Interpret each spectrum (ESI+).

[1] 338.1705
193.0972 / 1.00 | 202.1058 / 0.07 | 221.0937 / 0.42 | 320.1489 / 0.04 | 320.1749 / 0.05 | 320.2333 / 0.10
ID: Ion formula probably C16H24N3O5+. Retention time: 1003 s.
Peak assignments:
- m/z 221.0937 C11H13N2O3+
- m/z 202.1058 C9H16NO4+
- m/z 193.0972 C10H13N2O2+

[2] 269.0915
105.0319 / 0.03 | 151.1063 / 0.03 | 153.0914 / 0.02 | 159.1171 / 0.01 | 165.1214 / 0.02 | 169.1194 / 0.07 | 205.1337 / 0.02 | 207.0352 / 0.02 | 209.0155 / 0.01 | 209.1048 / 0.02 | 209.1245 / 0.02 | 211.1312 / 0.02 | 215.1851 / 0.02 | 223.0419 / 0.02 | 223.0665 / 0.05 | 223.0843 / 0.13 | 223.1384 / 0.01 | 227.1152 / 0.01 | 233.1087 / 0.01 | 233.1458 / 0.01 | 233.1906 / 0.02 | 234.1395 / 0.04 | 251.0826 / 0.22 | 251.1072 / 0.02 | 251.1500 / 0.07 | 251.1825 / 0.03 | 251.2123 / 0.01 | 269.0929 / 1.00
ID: Ion formula probably C15H13N2O3+. Retention time: 1004 s.
Peak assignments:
- m/z 269.0929 C15H13N2O3+ (precursor)
- m/z 251.0826 C15H11N2O2+ (H2O lost)
- m/z 223.0843 C14H11N2O+ (CH2O2 lost)
- m/z 105.0319 C7H5O+

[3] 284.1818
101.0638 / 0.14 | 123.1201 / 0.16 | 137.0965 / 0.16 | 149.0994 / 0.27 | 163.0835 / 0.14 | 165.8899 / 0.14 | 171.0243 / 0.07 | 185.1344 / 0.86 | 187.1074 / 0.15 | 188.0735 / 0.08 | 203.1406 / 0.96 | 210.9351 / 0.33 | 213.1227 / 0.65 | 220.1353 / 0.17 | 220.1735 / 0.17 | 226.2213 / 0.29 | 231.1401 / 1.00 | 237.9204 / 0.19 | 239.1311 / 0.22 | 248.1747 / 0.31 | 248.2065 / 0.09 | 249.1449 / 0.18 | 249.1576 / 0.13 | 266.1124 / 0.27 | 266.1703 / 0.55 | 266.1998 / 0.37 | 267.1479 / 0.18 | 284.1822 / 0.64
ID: Precursor loses H2O to 266.1703, H2O + NH3 to 249.1449. Candidate ion formulas, none certain: C14H26N3OS+ (52% of fragment height). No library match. Retention time: 1004 s.

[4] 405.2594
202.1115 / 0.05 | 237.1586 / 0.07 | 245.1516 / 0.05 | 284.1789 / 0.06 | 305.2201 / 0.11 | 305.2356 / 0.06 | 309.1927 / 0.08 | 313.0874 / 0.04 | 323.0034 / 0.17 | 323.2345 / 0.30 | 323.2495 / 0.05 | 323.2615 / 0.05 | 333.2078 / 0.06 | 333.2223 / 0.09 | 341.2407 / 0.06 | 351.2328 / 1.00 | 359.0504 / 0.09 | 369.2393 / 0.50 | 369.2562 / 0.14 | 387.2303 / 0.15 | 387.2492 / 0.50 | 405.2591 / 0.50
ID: Ion formula probably C24H37O5+. Retention time: 1005 s.
Peak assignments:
- m/z 405.2591 C24H37O5+ (precursor)
- m/z 387.2492 C24H35O4+ (H2O lost)
- m/z 369.2393 C24H33O3+ (2 H2O lost)
- m/z 351.2328 C24H31O2+ (3 H2O lost)
- m/z 333.2223 C24H29O+ (H8O4 lost)
- m/z 333.2078 C20H29O4+ (C4H8O lost)
- m/z 323.2615 C20H35O3+ (C4H2O2 lost)
- m/z 323.2345 C23H31O+ (CH6O4 lost)
- m/z 305.2356 C16H33O5+
- m/z 245.1516 C16H21O2+
Structure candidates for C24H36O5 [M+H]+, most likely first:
- 0.06 3alpha-Hydroxy-1,7-dioxo-5beta-cholan-24-oic Acid, CC(CCC(=O)O)C1CCC2C3C(=O)CC4CC(O)CC(=O)C4(C)C3CCC12C
- 0.05 7beta-hydroxy-3,12-dioxo-5beta-cholan-24-oate, CC(CCC(=O)O)C1CCC2C3C(O)CC4CC(=O)CCC4(C)C3CC(=O)C12C
- 0.04 3a-7,12-diketo-cholanic-acid, CC(CCC(=O)O)C1CCC2C3C(=O)CC4CC(O)CCC4(C)C3CC(=O)C12C
- 0.85 something else

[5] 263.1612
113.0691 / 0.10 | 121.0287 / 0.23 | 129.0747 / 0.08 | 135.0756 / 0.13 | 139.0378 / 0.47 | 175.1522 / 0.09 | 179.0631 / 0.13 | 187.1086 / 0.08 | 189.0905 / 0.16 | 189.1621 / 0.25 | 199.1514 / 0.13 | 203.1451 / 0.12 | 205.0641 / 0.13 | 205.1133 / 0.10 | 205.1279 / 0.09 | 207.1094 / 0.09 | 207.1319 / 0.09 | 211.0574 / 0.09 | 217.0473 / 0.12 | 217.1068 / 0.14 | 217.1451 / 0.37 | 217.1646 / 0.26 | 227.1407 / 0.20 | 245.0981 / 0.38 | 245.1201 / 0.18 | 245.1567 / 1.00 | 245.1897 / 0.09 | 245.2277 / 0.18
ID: Likely formula C16H22O3 ([M+H]+, ion C16H23O3+). A better scan would help confirm this. Retention time: 1006 s.
Peak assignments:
- m/z 245.1567 C16H21O2+ (H2O lost)
- m/z 227.1407 C16H19O+ (2 H2O lost)
- m/z 203.1451 C14H19O+ (C2H4O2 lost)
- m/z 189.1621 C14H21+ (C2H2O3 lost)
- m/z 189.0905 C12H13O2+ (C4H10O lost)
- m/z 139.0378 C7H7O3+
- m/z 121.0287 C7H5O2+

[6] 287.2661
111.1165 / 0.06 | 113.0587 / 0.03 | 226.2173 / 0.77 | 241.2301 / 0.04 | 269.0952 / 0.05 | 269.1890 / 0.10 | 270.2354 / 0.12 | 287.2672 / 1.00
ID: Likely formula C16H34N2O2 ([M+H]+, ion C16H35N2O2+). A better scan would help confirm this. Retention time: 1008 s.
Peak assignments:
- m/z 287.2672 C16H35N2O2+ (precursor)
- m/z 241.2301 C14H29N2O+ (C2H6O lost)
- m/z 226.2173 C14H28NO+ (C2H7NO lost)
- m/z 113.0587 C6H9O2+
- m/z 111.1165 C8H15+

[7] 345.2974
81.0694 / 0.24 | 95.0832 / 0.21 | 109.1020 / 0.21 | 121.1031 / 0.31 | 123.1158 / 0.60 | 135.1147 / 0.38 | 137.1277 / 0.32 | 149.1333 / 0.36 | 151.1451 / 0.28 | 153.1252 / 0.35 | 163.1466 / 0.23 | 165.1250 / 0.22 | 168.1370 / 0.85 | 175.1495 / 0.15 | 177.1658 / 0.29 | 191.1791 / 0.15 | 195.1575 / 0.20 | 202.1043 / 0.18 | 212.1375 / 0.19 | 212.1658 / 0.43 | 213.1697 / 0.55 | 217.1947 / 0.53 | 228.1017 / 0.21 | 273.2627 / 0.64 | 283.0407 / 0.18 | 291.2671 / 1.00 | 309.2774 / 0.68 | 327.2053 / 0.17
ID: Precursor loses 2 H2O to 309.2774, 3 H2O to 291.2671. Low-mass fragments fit 121.1031 C9H13+, 109.1020 C8H13+. Formula: undetermined. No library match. Retention time: 1009 s.

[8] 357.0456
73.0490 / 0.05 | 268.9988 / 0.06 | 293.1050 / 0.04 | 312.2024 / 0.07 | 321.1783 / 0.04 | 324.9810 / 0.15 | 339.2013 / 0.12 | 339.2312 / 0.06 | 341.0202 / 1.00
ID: Likely siloxane background ion. A better scan would help confirm this. Retention time: 1009 s.

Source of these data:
Organism or sample type: Aspergillus sydowii
Acquired on: TripleTOF 5600
Sample: method: TripleTOF 5600+ positive, Phenyl-Hexyl nanoLC; strain: EXF-12860; time: 4 days; treatment: 1 M NaCl (optimal); material: culture supernatant
Study: Untargeted Metabolomics of cell-free extracts from Aspergillus sydowii grown under low- and high-salt conditions
